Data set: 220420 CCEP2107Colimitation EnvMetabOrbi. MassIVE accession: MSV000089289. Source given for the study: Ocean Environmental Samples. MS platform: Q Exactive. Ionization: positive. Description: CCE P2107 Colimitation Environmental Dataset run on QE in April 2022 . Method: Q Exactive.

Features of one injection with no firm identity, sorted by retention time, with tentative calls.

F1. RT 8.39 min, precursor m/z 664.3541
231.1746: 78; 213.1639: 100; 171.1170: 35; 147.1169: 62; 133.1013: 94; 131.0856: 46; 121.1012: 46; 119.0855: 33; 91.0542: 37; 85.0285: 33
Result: Ion formula probably C31H54NO14+.
Assigned peaks: 85.0285: C4H5O2+ | 91.0542: C7H7+ | 119.0855: C9H11+ | 121.1012: C9H13+ | 131.0856: C10H11+ | 147.1169: C11H15+ | 171.1170: C13H15+ | 213.1639: C16H21+ | 231.1746: C16H23O+

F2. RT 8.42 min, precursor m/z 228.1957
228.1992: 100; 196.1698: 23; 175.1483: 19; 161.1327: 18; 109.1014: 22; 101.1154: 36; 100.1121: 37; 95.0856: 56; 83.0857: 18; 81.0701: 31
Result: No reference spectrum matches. No confident formula. Mass differences fit CH4O to 196.1698. Fragments with one fitting formula: 109.1014 C8H13+, 100.1121 C6H14N+, 95.0856 C7H11+, 83.0857 C6H11+, 81.0701 C6H9+.

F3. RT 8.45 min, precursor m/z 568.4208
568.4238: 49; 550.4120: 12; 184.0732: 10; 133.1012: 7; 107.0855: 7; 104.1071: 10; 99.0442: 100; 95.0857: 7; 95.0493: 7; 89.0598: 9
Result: Ion formula C32H58NO7+; adduct and structure open. A better scan would help confirm this. Confidence 0.91.
Assigned peaks: 95.0493: C6H7O+ | 95.0857: C7H11+ | 99.0442: C5H7O2+ | 104.1071: C5H14NO+ | 107.0855: C8H11+ | 184.0732: C9H12O4+• | 550.4120: C32H56NO6+ (loss of H2O) | 568.4238: precursor

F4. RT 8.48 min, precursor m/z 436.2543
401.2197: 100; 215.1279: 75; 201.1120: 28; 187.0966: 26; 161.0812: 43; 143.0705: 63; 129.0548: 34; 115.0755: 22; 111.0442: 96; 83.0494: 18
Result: Likely formula C20H34O9 ([M+NH4]+, ion C20H38NO9+). Confidence 0.98.
Assigned peaks: 83.0494: C5H7O+ | 111.0442: C6H7O2+ | 115.0755: C6H11O2+ | 129.0548: C6H9O3+ | 143.0705: C7H11O3+ | 161.0812: C7H13O4+ | 187.0966: C9H15O4+ | 201.1120: C10H17O4+ | 215.1279: C11H19O4+

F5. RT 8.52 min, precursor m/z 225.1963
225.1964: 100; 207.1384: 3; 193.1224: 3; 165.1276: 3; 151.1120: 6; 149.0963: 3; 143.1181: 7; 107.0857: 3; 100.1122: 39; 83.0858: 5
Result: [M+H]+ of C13H24N2O, probably Dicyclohexylurea, O=C(NC1CCCCC1)NC1CCCCC1. Confidence 0.71.
Chance of each structure for C13H24N2O [M+H]+: Dicyclohexylurea, O=C(NC1CCCCC1)NC1CCCCC1, p=0.71 | something else, p=0.29
Assigned peaks: 83.0858: C6H11+ | 100.1122: C6H14N+ | 107.0857: C8H11+ | 143.1181: C7H15N2O+ (loss of C6H10) | 151.1120: C10H15O+ (loss of C3H10N2) | 165.1276: C11H17O+ (loss of C2H8N2) | 225.1964: precursor

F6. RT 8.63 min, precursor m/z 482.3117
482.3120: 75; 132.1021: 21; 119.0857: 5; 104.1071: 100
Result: Ion formula probably C26H44NO7+. Confidence 0.89.
Assigned peaks: 104.1071: C5H14NO+ | 119.0857: C9H11+ | 132.1021: C6H14NO2+ | 482.3120: precursor

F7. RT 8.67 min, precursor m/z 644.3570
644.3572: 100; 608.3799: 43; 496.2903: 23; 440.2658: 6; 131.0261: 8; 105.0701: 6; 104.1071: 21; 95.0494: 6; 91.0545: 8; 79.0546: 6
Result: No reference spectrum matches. No confident formula. Mass differences fit HCl to 608.3799. Fragments with one fitting formula: 105.0701 C8H9+, 104.1071 C5H14NO+, 95.0494 C6H7O+, 91.0545 C7H7+, 79.0546 C6H7+.

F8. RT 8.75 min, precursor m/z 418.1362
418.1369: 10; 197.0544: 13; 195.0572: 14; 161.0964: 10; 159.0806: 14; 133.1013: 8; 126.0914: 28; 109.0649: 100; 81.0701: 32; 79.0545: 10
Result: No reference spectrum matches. No confident formula. Fragments with one fitting formula: 126.0914 C7H12NO+, 109.0649 C7H9O+, 81.0701 C6H9+, 79.0545 C6H7+.
